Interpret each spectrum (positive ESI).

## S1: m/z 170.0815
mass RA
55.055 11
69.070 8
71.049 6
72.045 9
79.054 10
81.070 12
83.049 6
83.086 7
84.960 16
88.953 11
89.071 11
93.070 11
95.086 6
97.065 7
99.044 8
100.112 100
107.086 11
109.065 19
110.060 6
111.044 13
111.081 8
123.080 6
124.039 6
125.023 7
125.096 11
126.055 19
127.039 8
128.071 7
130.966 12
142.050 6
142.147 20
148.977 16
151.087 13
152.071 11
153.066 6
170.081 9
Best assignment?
Ion formula probably C8H12NO3+. Some main peaks are unassigned, so the spectrum may be mixed. RT 1.3 min.

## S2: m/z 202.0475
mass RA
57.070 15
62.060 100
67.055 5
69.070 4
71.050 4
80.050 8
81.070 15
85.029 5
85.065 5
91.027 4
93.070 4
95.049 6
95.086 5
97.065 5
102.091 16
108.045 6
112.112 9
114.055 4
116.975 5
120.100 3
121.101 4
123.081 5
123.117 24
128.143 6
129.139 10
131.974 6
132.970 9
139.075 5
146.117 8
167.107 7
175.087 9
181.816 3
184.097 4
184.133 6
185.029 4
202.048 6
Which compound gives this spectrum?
The ion is C9H9NNaO3+. Another ion of the same compound would help confirm this. RT 1.3 min.

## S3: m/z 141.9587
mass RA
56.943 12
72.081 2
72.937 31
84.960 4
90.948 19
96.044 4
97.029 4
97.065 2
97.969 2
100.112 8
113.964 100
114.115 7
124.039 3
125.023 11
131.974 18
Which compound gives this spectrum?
Likely inorganic or metal-containing ion. Estimated probability 0.80. RT 1.3 min.

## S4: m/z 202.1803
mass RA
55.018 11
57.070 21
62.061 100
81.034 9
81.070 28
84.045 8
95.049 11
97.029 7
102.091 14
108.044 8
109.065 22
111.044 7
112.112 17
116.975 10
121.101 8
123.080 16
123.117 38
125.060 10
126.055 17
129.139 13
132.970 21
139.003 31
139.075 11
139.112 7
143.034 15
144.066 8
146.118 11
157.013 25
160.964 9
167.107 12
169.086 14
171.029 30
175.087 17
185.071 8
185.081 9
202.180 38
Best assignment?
Ion formula probably C11H24NO2+. Estimated probability 0.70. RT 1.3 min.
Chance of each structure for C11H23NO2 [M+H]+: N-(2-hydroxyethyl)nonanamide, CCCCCCCCC(=O)NCCO 0.20; 4-Hydroxy-1-(2-hydroxyethyl)-2,2,6,6-tetramethylpiperidine, CC1(C)CC(O)CC(C)(C)N1CCO 0.06; N-(2-hydroxyethyl)-7-methyloctanamide, CC(C)CCCCCC(=O)NCCO 0.06; CCCCCC(O)C=CCNCCO (in silico) 0.03; other 0.65
Assigned peaks: m/z 55.018 C3H3O+; m/z 57.070 C4H9+; m/z 62.061 C2H8NO+; m/z 81.034 C5H5O+; m/z 81.070 C6H9+; m/z 84.045 C4H6NO+; m/z 95.049 C6H7O+; m/z 102.091 C5H12NO+; m/z 109.065 C7H9O+ (C4H15NO lost); m/z 112.112 C7H14N+ (C4H10O2 lost); m/z 121.101 C9H13+ (C2H11NO2 lost); m/z 123.117 C9H15+ (C2H9NO2 lost); m/z 139.112 C9H15O+ (C2H9NO lost); m/z 146.118 C7H16NO2+ (C4H8 lost); m/z 202.180 C11H24NO2+ (precursor)

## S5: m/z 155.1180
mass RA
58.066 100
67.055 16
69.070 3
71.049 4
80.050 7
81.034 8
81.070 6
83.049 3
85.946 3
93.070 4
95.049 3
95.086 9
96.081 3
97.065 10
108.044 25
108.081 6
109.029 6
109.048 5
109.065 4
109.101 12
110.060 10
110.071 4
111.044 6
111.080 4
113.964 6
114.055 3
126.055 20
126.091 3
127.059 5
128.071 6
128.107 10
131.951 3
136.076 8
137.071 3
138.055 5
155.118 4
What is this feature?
Ion formula probably C8H15N2O+. Estimated probability 0.80. RT 1.3 min.
Assigned peaks: m/z 58.066 C3H8N+ (C5H7NO lost); m/z 67.055 C5H7+ (C3H8N2O lost); m/z 71.049 C4H7O+ (C4H8N2 lost); m/z 80.050 C5H6N+ (C3H9NO lost); m/z 81.034 C5H5O+ (C3H10N2 lost); m/z 81.070 C6H9+ (C2H6N2O lost); m/z 95.086 C7H11+ (CH4N2O lost); m/z 97.065 C6H9O+ (C2H6N2 lost); m/z 108.081 C7H10N+ (CH5NO lost); m/z 110.060 C6H8NO+ (C2H7N lost); m/z 128.107 C7H14NO+ (HCN lost); m/z 155.118 C8H15N2O+ (precursor)

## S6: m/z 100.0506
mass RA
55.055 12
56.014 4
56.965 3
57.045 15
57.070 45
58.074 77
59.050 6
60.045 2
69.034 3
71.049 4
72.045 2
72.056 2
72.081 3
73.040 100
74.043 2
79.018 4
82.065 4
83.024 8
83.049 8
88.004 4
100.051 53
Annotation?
C3H6N3O+; most likely C3H5N3O as [M+H]+. No structure assigned. RT 1.4 min.

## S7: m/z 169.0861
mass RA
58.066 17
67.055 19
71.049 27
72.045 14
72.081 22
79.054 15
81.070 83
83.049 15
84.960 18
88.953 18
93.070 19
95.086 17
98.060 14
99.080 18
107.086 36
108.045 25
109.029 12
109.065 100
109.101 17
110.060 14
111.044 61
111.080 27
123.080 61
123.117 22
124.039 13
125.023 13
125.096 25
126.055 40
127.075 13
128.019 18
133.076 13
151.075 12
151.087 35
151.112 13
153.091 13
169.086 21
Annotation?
C9H13O3+; most likely C9H12O3 as [M+H]+. No structure assigned. Estimated probability 0.78. RT 1.4 min.
Assigned peaks: m/z 67.055 C5H7+; m/z 71.049 C4H7O+ (C5H6O2 lost); m/z 79.054 C6H7+ (C3H6O3 lost); m/z 81.070 C6H9+ (C3H4O3 lost); m/z 83.049 C5H7O+ (C4H6O2 lost); m/z 93.070 C7H9+ (C2H4O3 lost); m/z 95.086 C7H11+ (C2H2O3 lost); m/z 99.080 C6H11O+ (C3H2O2 lost); m/z 107.086 C8H11+ (CH2O3 lost); m/z 109.029 C6H5O2+ (C3H8O lost); m/z 109.065 C7H9O+ (C2H4O2 lost); m/z 111.044 C6H7O2+ (C3H6O lost); m/z 111.080 C7H11O+ (C2H2O2 lost); m/z 123.080 C8H11O+ (CH2O2 lost); m/z 125.023 C6H5O3+ (C3H8 lost); m/z 125.096 C8H13O+ (CO2 lost); m/z 127.075 C7H11O2+ (C2H2O lost); m/z 151.075 C9H11O2+ (H2O lost); m/z 169.086 C9H13O3+ (precursor)

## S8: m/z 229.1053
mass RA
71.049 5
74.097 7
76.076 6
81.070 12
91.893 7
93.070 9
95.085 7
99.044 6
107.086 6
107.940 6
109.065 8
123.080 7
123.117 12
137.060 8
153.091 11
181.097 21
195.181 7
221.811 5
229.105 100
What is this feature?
Low-mass fragments fit 137.060 C8H9O2+, 123.117 C9H15+, 123.080 C8H11O+, 109.065 C7H9O+, 99.044 C5H7O2+, 95.085 C7H11+, 93.070 C7H9+, 81.070 C6H9+, 76.076 C3H10NO+, 74.097 C4H12N+, 71.049 C4H7O+. No confident formula. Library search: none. RT 1.4 min.

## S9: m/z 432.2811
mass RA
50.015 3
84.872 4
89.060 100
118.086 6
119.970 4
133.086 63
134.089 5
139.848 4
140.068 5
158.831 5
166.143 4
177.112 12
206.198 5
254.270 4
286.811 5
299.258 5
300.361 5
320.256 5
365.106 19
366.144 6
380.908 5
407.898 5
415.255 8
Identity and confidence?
[M+NH4]+ of C18H38O10, probably Nonaethylene glycol, OCCOCCOCCOCCOCCOCCOCCOCCOCCO. A better scan would help confirm this. Estimated probability 0.73. RT 1.4 min.
Chance of each structure for C18H38O10 [M+NH4]+: Nonaethylene glycol, OCCOCCOCCOCCOCCOCCOCCOCCOCCO 0.73; other 0.27
Assigned peaks: m/z 89.060 C4H9O2+ (*CCOCCO); m/z 133.086 C6H13O3+ (*CCOCCOCCO); m/z 177.112 C8H17O4+ (*CCOCCOCCOCCO); m/z 415.255 C18H39O10+ (NH3 lost)

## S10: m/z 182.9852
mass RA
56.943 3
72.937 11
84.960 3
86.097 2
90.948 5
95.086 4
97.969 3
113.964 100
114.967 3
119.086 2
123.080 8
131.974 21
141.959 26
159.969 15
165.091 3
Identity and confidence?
Likely inorganic or metal-containing ion. Estimated probability 0.80. RT 1.4 min.

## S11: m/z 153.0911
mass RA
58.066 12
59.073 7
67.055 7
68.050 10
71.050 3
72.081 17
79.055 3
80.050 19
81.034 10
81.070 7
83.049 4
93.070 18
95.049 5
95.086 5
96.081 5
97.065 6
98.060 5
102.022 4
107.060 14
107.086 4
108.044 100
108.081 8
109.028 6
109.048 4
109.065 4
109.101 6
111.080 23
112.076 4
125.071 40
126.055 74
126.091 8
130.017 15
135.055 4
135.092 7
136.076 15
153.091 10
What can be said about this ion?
C9H13O2+; most likely C9H12O2 as [M+H]+. No structure assigned. Some main peaks are unassigned, so the spectrum may be mixed. RT 1.4 min.

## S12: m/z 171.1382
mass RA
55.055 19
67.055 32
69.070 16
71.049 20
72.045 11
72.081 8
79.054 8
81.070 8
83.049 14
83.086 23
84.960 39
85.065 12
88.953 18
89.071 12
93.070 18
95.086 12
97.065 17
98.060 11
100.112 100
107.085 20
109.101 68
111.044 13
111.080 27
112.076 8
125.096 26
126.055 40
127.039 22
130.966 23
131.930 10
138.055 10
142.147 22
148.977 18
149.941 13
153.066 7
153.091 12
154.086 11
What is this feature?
C10H19O2+; most likely C10H18O2 as [M+H]+. No structure assigned. Some main peaks are unassigned, so the spectrum may be mixed. RT 1.4 min.

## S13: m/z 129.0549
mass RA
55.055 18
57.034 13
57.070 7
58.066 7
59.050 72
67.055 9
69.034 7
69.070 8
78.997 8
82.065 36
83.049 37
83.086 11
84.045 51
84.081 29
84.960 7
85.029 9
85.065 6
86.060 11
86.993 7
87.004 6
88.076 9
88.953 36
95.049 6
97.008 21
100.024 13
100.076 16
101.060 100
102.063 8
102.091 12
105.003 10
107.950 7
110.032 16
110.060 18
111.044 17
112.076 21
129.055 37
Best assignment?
Mass differences fit H2O to 111.044, CO to 101.060, CH2O2 to 83.049, C2H2O3 to 55.055. Low-mass fragments fit 111.044 C6H7O2+, 101.060 C5H9O2+, 95.049 C6H7O+, 85.065 C5H9O+, 85.029 C4H5O2+, 84.045 C4H6NO+, 83.049 C5H7O+, 69.070 C5H9+, 69.034 C4H5O+, 67.055 C5H7+, 59.050 C3H7O+, 57.070 C4H9+. Possible markers: 84.045 (glutamate or glutamine fragment). No confident formula. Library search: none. RT 1.4 min.

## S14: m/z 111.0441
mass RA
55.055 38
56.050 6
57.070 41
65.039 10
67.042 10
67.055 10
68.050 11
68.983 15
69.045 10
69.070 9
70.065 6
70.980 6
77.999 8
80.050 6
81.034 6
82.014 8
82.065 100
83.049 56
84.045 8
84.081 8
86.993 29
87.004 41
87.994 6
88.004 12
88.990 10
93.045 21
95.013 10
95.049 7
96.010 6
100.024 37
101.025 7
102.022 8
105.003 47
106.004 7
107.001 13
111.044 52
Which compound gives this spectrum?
C6H7O2+; most likely C6H6O2 as [M+H]+. No structure assigned. RT 1.5 min.

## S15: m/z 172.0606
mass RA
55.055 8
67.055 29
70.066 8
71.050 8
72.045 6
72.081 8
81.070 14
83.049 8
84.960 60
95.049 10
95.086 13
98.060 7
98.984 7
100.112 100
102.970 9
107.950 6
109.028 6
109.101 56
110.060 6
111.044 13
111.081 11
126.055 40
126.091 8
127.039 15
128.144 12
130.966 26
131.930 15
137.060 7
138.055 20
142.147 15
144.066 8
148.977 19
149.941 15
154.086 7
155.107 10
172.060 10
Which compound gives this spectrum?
The ion is C7H10NO4+. A better scan would help confirm this. Some main peaks are unassigned, so the spectrum may be mixed. RT 1.5 min.

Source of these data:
Sample origin: Homo sapiens
Acquired on: Q Exactive
Material: human milk
